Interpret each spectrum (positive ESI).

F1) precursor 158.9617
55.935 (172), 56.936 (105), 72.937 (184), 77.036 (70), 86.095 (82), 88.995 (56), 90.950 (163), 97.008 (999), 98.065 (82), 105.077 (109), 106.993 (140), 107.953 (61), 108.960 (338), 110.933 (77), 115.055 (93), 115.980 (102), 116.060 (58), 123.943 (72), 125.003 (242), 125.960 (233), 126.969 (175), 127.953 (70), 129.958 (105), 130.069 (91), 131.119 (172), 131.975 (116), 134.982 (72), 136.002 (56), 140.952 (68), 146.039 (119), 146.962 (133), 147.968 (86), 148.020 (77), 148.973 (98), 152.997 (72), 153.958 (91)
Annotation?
Reads as inorganic or metal-containing ion. Estimated probability 0.80. Observed at 6.8 min.

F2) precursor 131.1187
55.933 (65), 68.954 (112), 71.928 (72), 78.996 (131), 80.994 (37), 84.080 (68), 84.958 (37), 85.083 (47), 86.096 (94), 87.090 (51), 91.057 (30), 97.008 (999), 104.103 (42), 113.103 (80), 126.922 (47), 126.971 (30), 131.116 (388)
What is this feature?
Fragments with one fitting formula: 86.096 C5H12N+, 84.080 C5H10N+. Observed at 6.7 min.

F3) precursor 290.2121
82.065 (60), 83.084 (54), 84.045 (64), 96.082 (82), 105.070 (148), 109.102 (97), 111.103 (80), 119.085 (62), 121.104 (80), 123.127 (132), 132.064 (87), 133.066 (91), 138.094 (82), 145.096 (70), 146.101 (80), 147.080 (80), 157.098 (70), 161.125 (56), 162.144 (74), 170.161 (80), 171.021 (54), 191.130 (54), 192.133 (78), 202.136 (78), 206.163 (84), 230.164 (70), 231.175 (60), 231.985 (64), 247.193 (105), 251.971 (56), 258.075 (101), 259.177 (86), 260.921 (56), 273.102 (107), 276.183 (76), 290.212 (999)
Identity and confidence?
Tentative composition C18H28NO2+. Observed at 6.7 min.

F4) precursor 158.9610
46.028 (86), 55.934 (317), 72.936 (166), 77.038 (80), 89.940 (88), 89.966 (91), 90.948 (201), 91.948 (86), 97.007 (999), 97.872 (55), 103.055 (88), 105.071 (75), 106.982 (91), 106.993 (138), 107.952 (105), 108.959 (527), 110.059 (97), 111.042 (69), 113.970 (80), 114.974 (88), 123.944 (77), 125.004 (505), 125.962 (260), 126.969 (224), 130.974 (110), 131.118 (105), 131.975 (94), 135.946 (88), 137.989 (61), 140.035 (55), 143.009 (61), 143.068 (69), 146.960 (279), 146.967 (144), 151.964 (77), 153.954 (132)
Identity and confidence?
Reads as inorganic or metal-containing ion. Estimated probability 0.80. Observed at 6.6 min.

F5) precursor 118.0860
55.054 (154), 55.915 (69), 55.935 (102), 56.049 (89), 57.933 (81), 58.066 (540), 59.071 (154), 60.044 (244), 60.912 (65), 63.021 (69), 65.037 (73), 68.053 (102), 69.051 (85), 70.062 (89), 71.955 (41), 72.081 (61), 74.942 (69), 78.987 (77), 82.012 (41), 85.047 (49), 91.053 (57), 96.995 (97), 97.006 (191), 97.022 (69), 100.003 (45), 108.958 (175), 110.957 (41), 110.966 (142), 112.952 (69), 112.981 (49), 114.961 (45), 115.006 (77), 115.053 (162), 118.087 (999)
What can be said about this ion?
Composition C5H12NO2+; not identified further. Observed at 6.7 min.

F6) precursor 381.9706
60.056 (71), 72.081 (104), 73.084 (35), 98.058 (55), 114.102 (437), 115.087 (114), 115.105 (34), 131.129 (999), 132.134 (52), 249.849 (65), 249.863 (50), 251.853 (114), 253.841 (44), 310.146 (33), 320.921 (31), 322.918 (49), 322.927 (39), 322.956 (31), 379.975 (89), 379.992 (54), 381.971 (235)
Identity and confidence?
Fragments with one fitting formula: 131.129 C5H15N4+, 115.087 C5H11N2O+, 114.102 C5H12N3+, 72.081 C4H10N+. Observed at 6.5 min.

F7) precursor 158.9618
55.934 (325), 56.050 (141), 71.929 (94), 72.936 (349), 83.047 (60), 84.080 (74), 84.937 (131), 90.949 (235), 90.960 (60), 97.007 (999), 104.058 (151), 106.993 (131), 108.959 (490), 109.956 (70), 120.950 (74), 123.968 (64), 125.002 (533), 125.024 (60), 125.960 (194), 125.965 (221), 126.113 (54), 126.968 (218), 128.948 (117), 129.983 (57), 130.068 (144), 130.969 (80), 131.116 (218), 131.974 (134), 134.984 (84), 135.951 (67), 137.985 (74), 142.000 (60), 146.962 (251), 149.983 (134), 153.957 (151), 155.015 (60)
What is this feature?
Reads as inorganic or metal-containing ion. Estimated probability 0.65. Observed at 6.6 min.

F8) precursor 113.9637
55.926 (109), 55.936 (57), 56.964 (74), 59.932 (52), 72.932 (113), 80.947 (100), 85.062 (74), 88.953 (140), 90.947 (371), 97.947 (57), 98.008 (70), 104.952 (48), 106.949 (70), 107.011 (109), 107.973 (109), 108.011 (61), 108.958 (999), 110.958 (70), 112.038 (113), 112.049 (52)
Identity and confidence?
Reads as inorganic or metal-containing ion. Estimated probability 0.65. Observed at 6.7 min.

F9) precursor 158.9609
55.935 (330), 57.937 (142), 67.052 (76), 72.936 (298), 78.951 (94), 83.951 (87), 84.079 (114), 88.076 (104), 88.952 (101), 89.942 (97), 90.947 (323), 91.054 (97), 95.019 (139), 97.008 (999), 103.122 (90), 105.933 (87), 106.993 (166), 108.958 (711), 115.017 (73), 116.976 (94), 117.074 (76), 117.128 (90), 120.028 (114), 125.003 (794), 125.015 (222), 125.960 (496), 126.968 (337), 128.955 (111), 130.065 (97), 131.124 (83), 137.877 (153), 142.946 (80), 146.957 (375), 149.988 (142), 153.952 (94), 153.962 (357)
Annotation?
Reads as inorganic or metal-containing ion. Estimated probability 0.80. Observed at 6.8 min.

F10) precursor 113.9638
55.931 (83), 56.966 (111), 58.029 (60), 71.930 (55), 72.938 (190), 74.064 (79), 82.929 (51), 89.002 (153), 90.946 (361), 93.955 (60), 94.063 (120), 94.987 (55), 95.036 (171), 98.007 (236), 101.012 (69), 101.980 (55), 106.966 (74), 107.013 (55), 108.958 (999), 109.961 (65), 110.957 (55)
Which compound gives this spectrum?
Reads as inorganic or metal-containing ion. Estimated probability 0.80. Observed at 6.7 min.

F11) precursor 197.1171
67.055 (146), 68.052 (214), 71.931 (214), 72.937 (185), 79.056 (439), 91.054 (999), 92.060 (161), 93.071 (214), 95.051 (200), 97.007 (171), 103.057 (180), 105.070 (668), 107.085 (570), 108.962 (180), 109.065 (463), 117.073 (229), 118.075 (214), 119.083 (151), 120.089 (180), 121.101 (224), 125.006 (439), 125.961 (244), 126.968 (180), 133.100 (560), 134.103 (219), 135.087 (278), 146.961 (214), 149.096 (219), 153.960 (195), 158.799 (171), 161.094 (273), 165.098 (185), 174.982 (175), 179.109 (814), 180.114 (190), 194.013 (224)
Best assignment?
Composition C11H17O3+; not identified further. This scan alone may not settle the call. Much of the strong signal is not assigned to this ion. Observed at 6.5 min.

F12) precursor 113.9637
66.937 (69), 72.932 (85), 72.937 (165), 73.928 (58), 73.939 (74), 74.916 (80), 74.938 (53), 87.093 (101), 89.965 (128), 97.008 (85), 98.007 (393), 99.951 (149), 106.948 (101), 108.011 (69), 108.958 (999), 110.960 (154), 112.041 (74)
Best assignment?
Reads as inorganic or metal-containing ion. Estimated probability 0.65. Observed at 6.5 min.

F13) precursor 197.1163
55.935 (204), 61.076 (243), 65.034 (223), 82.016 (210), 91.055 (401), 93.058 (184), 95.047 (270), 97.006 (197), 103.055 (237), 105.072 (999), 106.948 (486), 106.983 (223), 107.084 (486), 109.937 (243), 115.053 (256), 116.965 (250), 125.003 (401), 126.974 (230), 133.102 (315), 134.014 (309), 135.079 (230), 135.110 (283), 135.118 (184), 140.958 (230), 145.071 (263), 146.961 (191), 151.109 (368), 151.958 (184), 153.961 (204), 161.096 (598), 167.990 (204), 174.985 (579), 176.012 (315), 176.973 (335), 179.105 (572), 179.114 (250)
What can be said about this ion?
Tentative composition C11H17O3+. Much of the strong signal is not assigned to this ion. Observed at 6.6 min.

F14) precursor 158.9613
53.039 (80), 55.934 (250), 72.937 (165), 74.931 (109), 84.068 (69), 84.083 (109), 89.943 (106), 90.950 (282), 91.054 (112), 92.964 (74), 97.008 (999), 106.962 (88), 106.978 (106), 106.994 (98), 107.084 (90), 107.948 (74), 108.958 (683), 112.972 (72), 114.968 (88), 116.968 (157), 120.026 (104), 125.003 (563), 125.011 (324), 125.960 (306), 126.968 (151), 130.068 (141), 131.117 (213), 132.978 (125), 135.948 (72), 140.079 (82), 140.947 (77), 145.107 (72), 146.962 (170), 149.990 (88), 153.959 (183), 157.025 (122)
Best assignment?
Reads as inorganic or metal-containing ion. Estimated probability 0.80. Observed at 6.6 min.

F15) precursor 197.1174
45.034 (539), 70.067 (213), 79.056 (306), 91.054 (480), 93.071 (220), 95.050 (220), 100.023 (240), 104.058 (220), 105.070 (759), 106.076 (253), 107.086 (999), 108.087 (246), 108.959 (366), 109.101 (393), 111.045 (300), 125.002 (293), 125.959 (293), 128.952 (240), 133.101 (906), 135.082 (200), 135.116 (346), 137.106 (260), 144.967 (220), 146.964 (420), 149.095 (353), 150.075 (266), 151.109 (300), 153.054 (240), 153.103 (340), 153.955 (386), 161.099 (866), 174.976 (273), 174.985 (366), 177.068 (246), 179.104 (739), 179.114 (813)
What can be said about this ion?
Neutral losses: CH2O2 + H2O to 133.101. Fragments with one fitting formula: 135.116 C10H15+, 133.101 C10H13+, 111.045 C6H7O2+, 109.101 C8H13+, 107.086 C8H11+, 105.070 C8H9+, 91.054 C7H7+, 45.034 C2H5O+. Possible markers: 91.054 (benzyl or tropylium). Observed at 6.5 min.

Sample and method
Organism or sample type: Dictyotales
Acquired on: UHPLC-ESI-MS qTof
Preparation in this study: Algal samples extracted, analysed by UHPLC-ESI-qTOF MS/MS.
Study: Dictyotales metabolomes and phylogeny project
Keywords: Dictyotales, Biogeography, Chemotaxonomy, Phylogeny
